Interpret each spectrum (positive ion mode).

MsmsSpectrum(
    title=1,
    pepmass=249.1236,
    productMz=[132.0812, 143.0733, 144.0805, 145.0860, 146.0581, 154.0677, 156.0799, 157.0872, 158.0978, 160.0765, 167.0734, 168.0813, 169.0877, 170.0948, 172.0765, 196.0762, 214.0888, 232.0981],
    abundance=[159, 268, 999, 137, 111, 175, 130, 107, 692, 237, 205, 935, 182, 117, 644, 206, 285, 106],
    annotation=["C9H10N+", "C10H9N+•", "C10H10N+", "", "", "", "C11H10N+ (loss of C2H7NO3)", "", "", "C10H10NO+ (loss of C3H7NO2)", "C12H9N+•", "C12H10N+ (loss of CH7NO3)", "", "", "C11H10NO+ (loss of C2H7NO2)", "C13H10NO+ (loss of 2 H2O + NH3)", "", ""]
)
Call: C13H17N2O3+; most likely C13H16N2O3 as [M+H]+. No structure assigned. Estimated probability 0.81. tR 1.6 min.
Possible structures for C13H16N2O3 [M+H]+ (probability): 2-amino-3-[2-(2-hydroxyethyl)-1H-indol-3-yl]propanoic acid, NC(Cc1c(CCO)[nH]c2ccccc12)C(=O)O: 0.26; NC(CC12COCC1Nc1ccccc12)C(=O)O: 0.06; NC(CC12CCOC1Nc1ccccc12)C(=O)O: 0.04; NC(CC12OCCC1Nc1ccccc12)C(=O)O: 0.04; none of these: 0.60

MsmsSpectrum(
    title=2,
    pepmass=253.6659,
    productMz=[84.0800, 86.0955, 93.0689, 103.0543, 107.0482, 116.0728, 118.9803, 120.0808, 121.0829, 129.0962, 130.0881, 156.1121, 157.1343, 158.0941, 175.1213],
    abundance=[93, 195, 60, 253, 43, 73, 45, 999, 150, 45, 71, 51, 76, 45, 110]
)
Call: No confident formula. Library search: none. tR 2.8 min.

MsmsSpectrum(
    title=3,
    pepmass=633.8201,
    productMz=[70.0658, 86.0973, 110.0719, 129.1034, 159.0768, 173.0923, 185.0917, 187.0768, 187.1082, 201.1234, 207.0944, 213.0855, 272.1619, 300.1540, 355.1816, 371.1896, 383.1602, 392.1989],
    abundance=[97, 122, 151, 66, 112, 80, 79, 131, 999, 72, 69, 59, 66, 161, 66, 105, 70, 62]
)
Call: Low-mass fragments fit 173.0923 C7H13N2O3+, 159.0768 C6H11N2O3+. No confident formula. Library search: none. tR 3.1 min.

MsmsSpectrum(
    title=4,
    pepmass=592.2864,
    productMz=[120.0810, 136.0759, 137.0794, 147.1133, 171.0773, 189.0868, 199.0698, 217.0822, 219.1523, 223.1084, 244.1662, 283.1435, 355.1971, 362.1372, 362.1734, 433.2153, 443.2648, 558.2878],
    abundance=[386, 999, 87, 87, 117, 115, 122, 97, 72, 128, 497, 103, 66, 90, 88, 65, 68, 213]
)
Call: Low-mass fragments fit 147.1133 C6H15N2O2+, 136.0759 C8H10NO+, 120.0810 C8H10N+. Commonly read as 136.0759 (tyrosine immonium), 120.0810 (phenylalanine immonium), though other structures fit. No confident formula. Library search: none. tR 3.1 min.

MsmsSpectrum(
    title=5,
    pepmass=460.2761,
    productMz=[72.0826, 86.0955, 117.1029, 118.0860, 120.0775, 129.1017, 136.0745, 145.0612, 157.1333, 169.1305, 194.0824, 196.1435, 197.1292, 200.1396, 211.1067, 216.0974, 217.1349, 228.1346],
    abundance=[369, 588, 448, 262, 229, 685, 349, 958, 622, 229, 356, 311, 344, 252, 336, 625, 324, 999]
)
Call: Low-mass fragments fit 157.1333 C8H17N2O+, 145.0612 C5H9N2O3+, 118.0860 C5H12NO2+. No confident formula. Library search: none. tR 3.2 min.

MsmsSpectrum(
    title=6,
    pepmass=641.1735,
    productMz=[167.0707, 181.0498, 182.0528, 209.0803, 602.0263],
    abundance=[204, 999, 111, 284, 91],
    annotation=["C9H11O3+", "C9H9O4+", "", "C11H13O4+", ""]
)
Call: C28H33O17+; most likely C28H32O17 as [M+H]+. No structure assigned. This ion alone may not settle the call. Estimated probability 0.70. tR 3.7 min.

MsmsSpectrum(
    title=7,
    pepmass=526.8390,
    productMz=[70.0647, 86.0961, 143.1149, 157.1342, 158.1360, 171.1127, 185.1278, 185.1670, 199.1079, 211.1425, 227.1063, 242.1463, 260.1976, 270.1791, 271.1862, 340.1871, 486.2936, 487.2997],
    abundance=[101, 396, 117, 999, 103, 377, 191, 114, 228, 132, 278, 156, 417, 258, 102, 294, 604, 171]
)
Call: Low-mass fragments fit 171.1127 C8H15N2O2+, 86.0961 C5H12N+, 70.0647 C4H8N+. Commonly read as 86.0961 (leucine or isoleucine immonium), though other structures fit. No confident formula. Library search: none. tR 3.9 min.

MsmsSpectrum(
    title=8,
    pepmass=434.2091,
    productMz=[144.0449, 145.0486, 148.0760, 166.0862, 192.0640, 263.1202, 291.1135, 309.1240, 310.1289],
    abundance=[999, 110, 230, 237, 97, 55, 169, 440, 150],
    annotation=["C9H6NO+", "", "C9H10NO+", "C9H12NO2+", "", "", "C18H15N2O2+", "C18H17N2O3+", ""]
)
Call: C25H28N3O4+; most likely C25H27N3O4 as [M+H]+. No structure assigned. Estimated probability 0.80. tR 4.6 min.

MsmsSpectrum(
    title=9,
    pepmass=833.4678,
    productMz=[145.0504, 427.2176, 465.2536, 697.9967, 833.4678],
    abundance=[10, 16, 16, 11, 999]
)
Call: Ion formula probably C43H70NaO14+. This scan alone may not settle the call. tR 5.5 min.

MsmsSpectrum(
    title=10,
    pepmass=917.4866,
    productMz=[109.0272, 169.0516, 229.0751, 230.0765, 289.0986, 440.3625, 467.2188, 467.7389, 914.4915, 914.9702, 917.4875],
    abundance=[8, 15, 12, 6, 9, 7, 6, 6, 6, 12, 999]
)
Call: Ion formula probably C47H74NaO16+. This scan alone may not settle the call. tR 6.3 min.

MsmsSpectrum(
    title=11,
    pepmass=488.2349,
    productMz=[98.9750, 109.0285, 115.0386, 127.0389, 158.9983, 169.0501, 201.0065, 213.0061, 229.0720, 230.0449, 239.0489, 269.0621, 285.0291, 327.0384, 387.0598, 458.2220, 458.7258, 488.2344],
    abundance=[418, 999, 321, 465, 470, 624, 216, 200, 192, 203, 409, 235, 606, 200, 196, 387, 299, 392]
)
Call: Low-mass fragments fit 127.0389 C6H7O3+, 115.0386 C5H7O3+, 109.0285 C6H5O2+. No confident formula. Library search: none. tR 6.7 min.

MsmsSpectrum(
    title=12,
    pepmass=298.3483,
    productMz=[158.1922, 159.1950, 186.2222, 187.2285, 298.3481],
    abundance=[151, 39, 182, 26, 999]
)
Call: Ion formula C20H44N+; adduct and structure open. This scan alone may not settle the call. tR 6.8 min.

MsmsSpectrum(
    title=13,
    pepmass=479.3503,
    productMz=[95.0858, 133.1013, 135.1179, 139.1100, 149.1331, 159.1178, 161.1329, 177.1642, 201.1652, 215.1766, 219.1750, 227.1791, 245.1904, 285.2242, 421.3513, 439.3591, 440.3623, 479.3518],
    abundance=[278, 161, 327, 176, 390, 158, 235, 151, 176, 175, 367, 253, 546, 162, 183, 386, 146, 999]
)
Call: Low-mass fragments fit 161.1329 C12H17+, 149.1331 C11H17+, 133.1013 C10H13+, 95.0858 C7H11+. No confident formula. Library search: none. tR 7.5 min.

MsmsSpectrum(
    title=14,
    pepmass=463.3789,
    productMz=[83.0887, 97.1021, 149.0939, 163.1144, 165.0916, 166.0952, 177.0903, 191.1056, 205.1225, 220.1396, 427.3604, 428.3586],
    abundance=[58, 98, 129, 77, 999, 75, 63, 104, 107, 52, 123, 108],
    annotation=["", "C7H13+", "", "", "C10H13O2+", "", "C11H13O2+", "", "C13H17O2+", "", "", ""]
)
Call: Ion formula probably C29H51O4+. This ion alone may not settle the call. Estimated probability 0.75. tR 8.3 min.

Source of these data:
Source: Acinonyx jubatus
Instrument: maXis
Preparation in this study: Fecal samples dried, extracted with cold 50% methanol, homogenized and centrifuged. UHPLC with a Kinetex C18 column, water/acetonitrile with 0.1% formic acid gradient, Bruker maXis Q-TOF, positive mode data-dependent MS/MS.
Run details: extract: 50% methanol; treatment: diet transition phase 3; method: C18 UHPLC, maXis Q-TOF, positive mode; material: feces
Title: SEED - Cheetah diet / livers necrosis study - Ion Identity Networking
Tags: cheetah, liver, diet, food, fecal
Repository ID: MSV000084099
